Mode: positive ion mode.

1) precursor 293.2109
293.210	18	precursor
275.200	100	C18H27O2+ (loss of H2O)
149.096	49	C10H13O+
147.117	18	C11H15+
133.101	24	C10H13+
119.086	20	C9H11+
109.101	16	C8H13+
107.086	34	C8H11+
107.049	36	C7H7O+
105.070	16	C8H9+
95.049	23	C6H7O+
93.070	21	C7H9+
91.054	15	C7H7+
79.054	28	C6H7+
Annotation?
Tentatively the lipid FA 18:4;O (C18H28O3, [M+H]+). Estimated probability 0.58. Elutes at 272 s.

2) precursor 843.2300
843.230	100	precursor
597.159	58
403.097	7
343.079	28
295.052	6
199.037	7	C10H8NaO3+
177.055	11	C10H9O3+
84.961	5
What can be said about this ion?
[M+Na]+ of C38H44O20; a weak lead is COc1cc(C=CC(=O)OCC2OC(COC(C)=O)(OC3OC(COC(C)=O)C(O)C(O)C3O)C(OC(=O)C=Cc3ccc(O)c(OC)c3)C2OC(C)=O)ccc1O or something close to it. Class: Carboxylic acids and derivatives. Estimated probability 0.51. Elutes at 230 s.

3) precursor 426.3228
426.321	47	precursor
128.107	3
123.117	17	C9H15+
102.091	100	C5H12NO+
84.081	9	C5H10N+
81.070	3
What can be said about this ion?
C24H44NO5+; most likely C24H43NO5 as [M+H]+. No structure assigned. Estimated probability 0.77. Elutes at 259 s.

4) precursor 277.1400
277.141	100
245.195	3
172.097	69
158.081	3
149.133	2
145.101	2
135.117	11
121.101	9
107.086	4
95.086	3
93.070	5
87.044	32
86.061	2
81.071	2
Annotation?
The ion is C14H22NaO4+. This ion alone may not settle the call. Elutes at 251 s.

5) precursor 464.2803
464.280	100	precursor
374.308	2
366.044	2
192.102	66	C11H14NO2+
166.085	2
146.097	48	C10H12N+
143.987	2
120.080	10	C8H10N+
Which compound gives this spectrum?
Best ion formula, uncertain: C29H38NO4+. Estimated probability 0.57. Elutes at 243 s.
Ranked candidates for C29H37NO4 [M+H]+: CC12CCC3c4ccc(OCCNC(Cc5ccccc5)C(=O)O)cc4CCC3C1CCC2O (in silico) (0.14); not listed (0.86)

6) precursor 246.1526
246.152	100	precursor
229.126	89	C12H21O2S+ (loss of NH3)
200.147	30	C11H22NS+ (loss of CH2O2)
172.096	9
142.159	53	C9H20N+
123.117	9	C9H15+
116.053	9	C5H10NS+
101.060	10	C5H9O2+
101.042	12	C5H9S+
87.044	18	C4H7O2+
87.026	27	C4H7S+
86.990	8	C3H3OS+
81.070	34	C6H9+
76.022	9	C2H6NS+
What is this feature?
Tentatively 2-octyl-1,3-thiazolidine-4-carboxylic acid, CCCCCCCCC1NC(C(=O)O)CS1 (C12H23NO2S, [M+H]+). Class: Carboxylic acids and derivatives. Estimated probability 0.64. Elutes at 224 s.
Ranked candidates for C12H23NO2S [M+H]+: 2-octyl-1,3-thiazolidine-4-carboxylic acid, CCCCCCCCC1NC(C(=O)O)CS1 (0.64); not listed (0.36)

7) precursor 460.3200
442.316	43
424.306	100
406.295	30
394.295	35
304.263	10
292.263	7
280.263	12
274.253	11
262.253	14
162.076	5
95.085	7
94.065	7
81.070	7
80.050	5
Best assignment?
Small ions: 95.085 C7H11+, 94.065 C6H8N+, 81.070 C6H9+, 80.050 C5H6N+. Elutes at 283 s.

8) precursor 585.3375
585.340	32	precursor
371.218	15	C18H31N2O6+
324.218	3
298.200	2
242.139	3
216.123	100	C10H18NO4+
202.107	9	C9H16NO4+
176.092	3
159.065	22	C7H11O4+
123.117	25	C9H15+
102.092	3
99.044	7	C5H7O2+
84.081	8	C5H10N+
81.070	9	C6H9+
What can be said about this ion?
Best ion formula, uncertain: C29H49N2O10+. Estimated probability 0.58. Elutes at 259 s.

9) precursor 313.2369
295.226	14	C18H31O3+ (loss of H2O)
277.215	58	C18H29O2+ (loss of 2 H2O)
173.117	100	C9H17O3+
155.107	28	C9H15O2+
135.117	20	C10H15+
121.102	20	C9H13+
119.086	13	C9H11+
109.101	91	C8H13+
95.086	22	C7H11+
93.070	14	C7H9+
91.054	26	C7H7+
83.086	21	C6H11+
81.070	42	C6H9+
79.055	13	C6H7+
What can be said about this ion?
Tentatively the lipid FA 18:2;O2 (C18H32O4, [M+H]+). Estimated probability 0.59. Elutes at 246 s.

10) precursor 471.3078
471.307	51	precursor
302.191	2
269.811	2
212.181	2
184.169	3
164.021	2
149.169	2
140.068	10
128.107	2
123.117	15	C9H15+
102.091	100	C5H12NO+
84.081	7	C5H10N+
81.070	3
What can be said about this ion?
Best ion formula, uncertain: C24H43N2O7+. Estimated probability 0.80. Elutes at 228 s.

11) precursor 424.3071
424.308	43	precursor
344.175	2
302.196	5	C15H28NO5+
289.025	2
210.147	2
184.170	3
176.006	2
130.045	2
128.107	5	C7H14NO+
123.117	19	C9H15+
102.091	100	C5H12NO+
84.081	3
81.070	9	C6H9+
Annotation?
C24H42NO5+; most likely C24H41NO5 as [M+H]+. No structure assigned. Estimated probability 0.89. Elutes at 245 s.

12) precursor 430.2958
430.298	100	precursor
386.279	11	C25H38O3+•
158.118	61	C8H16NO2+
112.112	28	C7H14N+
102.055	9	C4H8NO2+
86.096	7	C5H12N+
Best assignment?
C26H40NO4+; most likely C26H39NO4 as [M+H]+. No structure assigned. Estimated probability 0.71. Elutes at 240 s.

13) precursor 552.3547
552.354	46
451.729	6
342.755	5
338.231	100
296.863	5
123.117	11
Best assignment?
Small ions: 123.117 C9H15+. Tentative formulas, best first: C30H50NO8+ (score 0.15, explains 65%). Elutes at 263 s.

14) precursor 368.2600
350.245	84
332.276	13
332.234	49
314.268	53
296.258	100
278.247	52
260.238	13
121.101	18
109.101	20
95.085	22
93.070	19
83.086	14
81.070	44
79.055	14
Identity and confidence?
Small ions: 121.101 C9H13+, 109.101 C8H13+, 95.085 C7H11+, 93.070 C7H9+, 83.086 C6H11+, 81.070 C6H9+, 79.055 C6H7+. Elutes at 255 s.

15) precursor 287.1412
270.824	2
231.079	27	C10H16O4P+ (loss of C4H8)
175.016	100	C6H8O4P+
123.116	2
97.952	3
Best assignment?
Tentatively dibutyl phenyl phosphate, CCCCOP(=O)(OCCCC)Oc1ccccc1 (C14H23O4P, [M+H]+). Class: Organic phosphoric acids and derivatives. Estimated probability 0.56. Elutes at 232 s.
Ranked candidates for C14H23O4P [M+H]+: dibutyl phenyl phosphate, CCCCOP(=O)(OCCCC)Oc1ccccc1 (0.56); not listed (0.44)

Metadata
Organism or sample type: Zea mays, Bacillus subtilis
Instrument: Q-Exactive
Preparation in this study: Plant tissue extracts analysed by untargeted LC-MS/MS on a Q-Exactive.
Time: time point T1
Material: seed
Data set: Corn Time Laps II
